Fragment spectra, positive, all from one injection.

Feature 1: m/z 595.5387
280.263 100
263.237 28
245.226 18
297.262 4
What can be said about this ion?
Tentative composition C36H71N2O4+. Confidence 0.65. Observed at 6.8 min.
Peak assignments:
  245.226 C18H29+
  263.237 C18H31O+
  280.263 C18H34NO+

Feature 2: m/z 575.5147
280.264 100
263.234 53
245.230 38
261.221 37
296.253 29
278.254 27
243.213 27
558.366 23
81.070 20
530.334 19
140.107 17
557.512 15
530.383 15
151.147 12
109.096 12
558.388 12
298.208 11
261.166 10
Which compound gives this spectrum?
Low-mass fragments fit 81.070 C6H9+. Observed at 6.9 min.

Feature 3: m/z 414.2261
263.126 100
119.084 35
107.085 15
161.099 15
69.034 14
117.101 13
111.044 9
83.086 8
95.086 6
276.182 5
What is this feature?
Low-mass fragments fit 95.086 C7H11+, 83.086 C6H11+, 69.034 C4H5O+. Observed at 6.9 min.

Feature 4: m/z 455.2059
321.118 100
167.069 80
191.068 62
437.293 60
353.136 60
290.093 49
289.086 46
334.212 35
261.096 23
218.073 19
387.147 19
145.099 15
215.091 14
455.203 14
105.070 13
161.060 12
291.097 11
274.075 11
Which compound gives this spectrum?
Tentative composition C26H31O7+. A better scan would help confirm this. Observed at 6.9 min.

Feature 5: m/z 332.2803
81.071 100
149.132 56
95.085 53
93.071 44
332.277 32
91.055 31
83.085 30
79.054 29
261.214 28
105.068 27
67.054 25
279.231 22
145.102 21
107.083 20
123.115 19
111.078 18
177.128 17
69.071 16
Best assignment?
Ion C18H38NO4+, likely [M+NH4]+ of C18H34O4; structure open. Confidence 0.84. Observed at 6.9 min.
Peak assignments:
  67.054 C5H7+
  69.071 C5H9+
  79.054 C6H7+
  83.085 C6H11+
  91.055 C7H7+
  93.071 C7H9+
  95.085 C7H11+
  149.132 C11H17+ (loss of C7H21NO4)
  177.128 C12H17O+ (loss of C6H21NO3)
  279.231 C18H31O2+ (loss of 2 H2O + NH3)
  332.277 C18H38NO4+ precursor

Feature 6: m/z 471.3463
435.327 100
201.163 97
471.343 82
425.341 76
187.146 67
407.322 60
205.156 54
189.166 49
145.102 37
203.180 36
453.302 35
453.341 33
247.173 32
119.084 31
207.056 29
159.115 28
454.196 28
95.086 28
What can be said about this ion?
Losses from the precursor: 2 H2O to 435.327, CH2O2 to 425.341. Low-mass fragments fit 145.102 C11H13+, 95.086 C7H11+. Observed at 6.9 min.

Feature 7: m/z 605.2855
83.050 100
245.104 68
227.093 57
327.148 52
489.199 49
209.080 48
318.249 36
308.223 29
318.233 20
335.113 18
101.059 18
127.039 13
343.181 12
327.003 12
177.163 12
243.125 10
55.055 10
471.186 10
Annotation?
Low-mass fragments fit 83.050 C5H7O+, 55.055 C4H7+. Observed at 7.0 min.

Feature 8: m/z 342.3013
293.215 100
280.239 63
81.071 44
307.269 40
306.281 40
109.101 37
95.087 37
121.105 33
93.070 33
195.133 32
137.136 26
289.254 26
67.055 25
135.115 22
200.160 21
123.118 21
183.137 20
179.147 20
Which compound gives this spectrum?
Tentative composition C20H40NO3+. Observed at 7.0 min.

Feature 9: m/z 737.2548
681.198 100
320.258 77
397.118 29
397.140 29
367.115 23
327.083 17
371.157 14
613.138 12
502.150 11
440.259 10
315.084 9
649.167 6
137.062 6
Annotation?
Tentative formulas, best first: C40H42NaO12+ (96% of fragment height). Observed at 7.0 min.

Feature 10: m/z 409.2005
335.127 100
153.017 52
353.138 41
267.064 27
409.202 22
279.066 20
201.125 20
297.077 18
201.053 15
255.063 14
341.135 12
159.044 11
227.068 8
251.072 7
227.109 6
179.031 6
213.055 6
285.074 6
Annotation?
Tentatively Abyssinone V, CC(C)=CCc1cc(C2CC(=O)c3c(O)cc(O)cc3O2)cc(CC=C(C)C)c1O or a related isomer (C25H28O5, [M+H]+). Confidence 0.50. Observed at 7.0 min.
Candidates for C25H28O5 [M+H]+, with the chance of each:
  Abyssinone V, CC(C)=CCc1cc(C2CC(=O)c3c(O)cc(O)cc3O2)cc(CC=C(C)C)c1O 36%
  CC(C)=CCc1cc(C2CC(=O)c3c(O)cc(O)cc3O2)cc2c1OC(C)(C)CC2 5%
  something else 59%
Peak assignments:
  159.044 C10H7O2+
  201.053 C12H9O3+
  213.055 C13H9O3+ (loss of C12H20O2)
  251.072 C16H11O3+ (loss of C9H18O2)
  267.064 C16H11O4+ (loss of C9H18O)
  279.066 C17H11O4+ (loss of C8H18O)
  285.074 C16H13O5+ (loss of C9H16)
  297.077 C17H13O5+ (loss of C8H16)
  335.127 C21H19O4+ (loss of C4H10O)
  353.138 C21H21O5+ (loss of C4H8)
  409.202 C25H29O5+ precursor

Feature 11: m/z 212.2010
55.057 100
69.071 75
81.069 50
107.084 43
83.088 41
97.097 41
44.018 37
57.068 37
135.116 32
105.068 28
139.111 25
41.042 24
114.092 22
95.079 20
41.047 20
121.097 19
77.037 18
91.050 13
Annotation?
Ion C13H26NO+, likely [M+H]+ of C13H25NO; structure open. Some main peaks are unassigned, so the spectrum may be mixed. Observed at 7.0 min.

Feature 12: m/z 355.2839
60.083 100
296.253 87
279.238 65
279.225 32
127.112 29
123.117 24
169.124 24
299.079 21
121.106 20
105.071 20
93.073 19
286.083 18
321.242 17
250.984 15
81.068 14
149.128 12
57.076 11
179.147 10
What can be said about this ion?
Tentative composition C21H39O4+. Some main peaks are unassigned, so the spectrum may be mixed. Observed at 7.0 min.

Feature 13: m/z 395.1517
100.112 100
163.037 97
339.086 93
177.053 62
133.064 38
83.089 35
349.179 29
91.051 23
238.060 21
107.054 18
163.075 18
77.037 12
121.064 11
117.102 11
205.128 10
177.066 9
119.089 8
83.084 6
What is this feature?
Tentative composition C23H23O6+. A better scan would help confirm this. Observed at 7.0 min.

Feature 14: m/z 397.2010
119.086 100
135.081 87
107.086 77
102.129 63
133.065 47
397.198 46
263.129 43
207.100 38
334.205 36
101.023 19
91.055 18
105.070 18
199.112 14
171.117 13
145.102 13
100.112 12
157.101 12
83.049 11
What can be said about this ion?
Ion C24H29O5+, likely [M+H]+ of C24H28O5; structure open. Confidence 0.70. Observed at 7.0 min.
Peak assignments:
  83.049 C5H7O+
  91.055 C7H7+
  101.023 C4H5O3+
  105.070 C8H9+
  107.086 C8H11+
  119.086 C9H11+
  133.065 C9H9O+
  135.081 C9H11O+
  145.102 C11H13+
  157.101 C12H13+
  171.117 C13H15+
  199.112 C14H15O+ (loss of C10H14O4)
  207.100 C12H15O3+ (loss of C12H14O2)
  263.129 C15H19O4+ (loss of C9H10O)
  397.198 C24H29O5+ precursor

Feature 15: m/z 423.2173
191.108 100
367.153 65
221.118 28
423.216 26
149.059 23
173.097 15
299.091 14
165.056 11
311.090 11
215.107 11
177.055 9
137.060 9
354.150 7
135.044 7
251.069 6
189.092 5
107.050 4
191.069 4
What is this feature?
Tentatively 1-Methoxyficifolinol, COc1c(CC=C(C)C)c(O)cc2c1C1Oc3cc(O)c(CC=C(C)C)cc3C1CO2 or a related isomer (C26H30O5, [M+H]+). Class: Isoflavonoids. Confidence 0.52. Observed at 7.0 min.
Candidates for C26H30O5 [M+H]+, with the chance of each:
  1-Methoxyficifolinol, COc1c(CC=C(C)C)c(O)cc2c1C1Oc3cc(O)c(CC=C(C)C)cc3C1CO2 18%
  COc1c2c(cc(O)c1CC=C(C)C)OCC(c1ccc(O)c(CC=C(C)C)c1O)=C2 5%
  something else 77%
Peak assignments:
  107.050 C7H7O+
  135.044 C8H7O2+
  137.060 C8H9O2+
  149.059 C9H9O2+
  165.056 C9H9O3+
  173.097 C12H13O+
  177.055 C10H9O3+
  189.092 C12H13O2+
  191.108 C12H15O2+
  215.107 C14H15O2+
  221.118 C13H17O3+
  299.091 C17H15O5+ (loss of C9H16)
  311.090 C18H15O5+ (loss of C8H16)
  367.153 C22H23O5+ (loss of C4H8)
  423.216 C26H31O5+ precursor

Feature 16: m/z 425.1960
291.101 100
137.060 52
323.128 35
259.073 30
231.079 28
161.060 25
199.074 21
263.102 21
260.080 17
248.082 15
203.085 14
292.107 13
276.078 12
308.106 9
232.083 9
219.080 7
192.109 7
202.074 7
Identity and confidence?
Ion C25H29O6+, likely [M+H]+ of C25H28O6; structure open. Class: 2-arylbenzofuran flavonoids. Confidence 0.75. Observed at 7.0 min.
Candidates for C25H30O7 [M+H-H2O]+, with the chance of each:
  COc1cc(C2Oc3c(OC)cc(C=CCO)cc3C2COC(=O)CC(C)C)ccc1O (in silico) 11%
  something else 89%
Peak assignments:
  137.060 C8H9O2+
  161.060 C10H9O2+
  199.074 C13H11O2+
  203.085 C16H11+
  219.080 C16H11O+
  231.079 C17H11O+ (loss of C8H18O5)
  248.082 C17H12O2+•
  276.078 C18H12O3+•
  291.101 C19H15O3+ (loss of C6H14O3)
  323.128 C20H19O4+ (loss of C5H10O2)

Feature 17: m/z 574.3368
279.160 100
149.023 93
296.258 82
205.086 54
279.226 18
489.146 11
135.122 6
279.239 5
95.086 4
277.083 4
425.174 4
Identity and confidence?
Tentative composition C32H48NO8+. Another ion of the same compound would help confirm this. Confidence 0.72. Observed at 7.0 min.
Peak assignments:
  95.086 C7H11+
  149.023 C8H5O3+
  205.086 C12H13O3+
  279.160 C16H23O4+
  296.258 C18H34NO2+

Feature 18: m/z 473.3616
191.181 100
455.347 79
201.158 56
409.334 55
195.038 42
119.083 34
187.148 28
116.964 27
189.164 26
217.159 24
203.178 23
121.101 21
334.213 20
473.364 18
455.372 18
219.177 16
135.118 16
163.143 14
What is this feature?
Ion formula C30H49O4+; adduct and structure open. Observed at 7.1 min.

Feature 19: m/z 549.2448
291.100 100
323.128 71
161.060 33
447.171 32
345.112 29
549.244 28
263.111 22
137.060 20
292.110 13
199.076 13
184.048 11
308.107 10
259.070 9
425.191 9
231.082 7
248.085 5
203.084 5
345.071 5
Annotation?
Tentatively COc1cc(C2Oc3c(OC)cc(C=CCOC(=O)CC(C)C)cc3C2COC(=O)CC(C)C)ccc1O (C30H38O8, [M+Na]+). Class: 2-arylbenzofuran flavonoids. A better scan would help confirm this. Confidence 0.69. Observed at 7.1 min.
Candidates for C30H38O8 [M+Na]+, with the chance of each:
  COc1cc(C2Oc3c(OC)cc(C=CCOC(=O)CC(C)C)cc3C2COC(=O)CC(C)C)ccc1O 69%
  something else 31%
Peak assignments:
  137.060 C8H9O2+
  161.060 C10H9O2+
  199.076 C13H11O2+
  231.082 C17H11O+
  291.100 C17H16NaO3+
  292.110 C19H16O3+•
  345.071 C19H14NaO5+
  345.112 C20H18NaO4+
  549.244 C30H38NaO8+ precursor

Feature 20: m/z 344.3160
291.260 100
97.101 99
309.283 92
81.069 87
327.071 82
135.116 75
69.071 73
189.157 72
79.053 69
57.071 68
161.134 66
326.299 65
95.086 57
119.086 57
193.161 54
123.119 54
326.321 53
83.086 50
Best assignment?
Tentative composition C20H42NO3+. Some main peaks are unassigned, so the spectrum may be mixed. Observed at 7.1 min.

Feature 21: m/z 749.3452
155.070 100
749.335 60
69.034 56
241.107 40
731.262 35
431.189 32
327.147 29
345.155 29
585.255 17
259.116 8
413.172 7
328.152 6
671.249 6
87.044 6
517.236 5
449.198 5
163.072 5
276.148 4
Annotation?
Low-mass fragments fit 87.044 C4H7O2+, 69.034 C4H5O+. Observed at 7.1 min.

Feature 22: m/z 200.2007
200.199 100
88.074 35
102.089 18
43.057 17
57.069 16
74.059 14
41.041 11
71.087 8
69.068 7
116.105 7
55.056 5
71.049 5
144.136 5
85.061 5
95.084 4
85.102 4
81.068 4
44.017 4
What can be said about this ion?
Low-mass fragments fit 85.102 C6H13+, 74.059 C3H8NO+, 57.069 C4H9+. Observed at 7.1 min.

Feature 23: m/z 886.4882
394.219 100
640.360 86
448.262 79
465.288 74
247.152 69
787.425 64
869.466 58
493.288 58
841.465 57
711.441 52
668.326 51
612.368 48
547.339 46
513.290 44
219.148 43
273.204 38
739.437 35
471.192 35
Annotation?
Losses from the precursor: NH3 to 869.466, CH3NO to 841.465. Observed at 7.1 min.

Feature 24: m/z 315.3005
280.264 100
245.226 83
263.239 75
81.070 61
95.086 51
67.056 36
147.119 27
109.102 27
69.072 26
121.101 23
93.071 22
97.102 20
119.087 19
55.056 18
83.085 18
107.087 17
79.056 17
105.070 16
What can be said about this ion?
Tentative composition C18H39N2O2+. Another ion of the same compound would help confirm this. Confidence 0.56. Observed at 7.1 min.
Peak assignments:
  81.070 C6H9+
  83.085 C6H11+
  93.071 C7H9+
  95.086 C7H11+
  97.102 C7H13+
  105.070 C8H9+
  109.102 C8H13+
  119.087 C9H11+ (loss of C9H28N2O2)
  121.101 C9H13+ (loss of C9H26N2O2)
  280.264 C18H34NO+ (loss of H2O + NH3)

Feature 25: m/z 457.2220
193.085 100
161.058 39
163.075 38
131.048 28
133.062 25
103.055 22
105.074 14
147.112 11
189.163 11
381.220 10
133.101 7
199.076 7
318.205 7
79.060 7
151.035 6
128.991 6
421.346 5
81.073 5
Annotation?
Tentative composition C26H33O7+. A better scan would help confirm this. Confidence 0.73. Observed at 7.1 min.
Peak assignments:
  103.055 C8H7+
  133.101 C10H13+
  163.075 C10H11O2+
  189.163 C14H21+
  193.085 C11H13O3+
  199.076 C13H11O2+

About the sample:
MS platform: TripleTOF 5600
Study design: Untargeted metabolomics of soil samples was used to study how soil metabolites change under different nitrogen deposition conditions.
Run type: pooled QC
Method: positive mode, TripleTOF 5600
Dataset: Nitrogen deposition soil samples
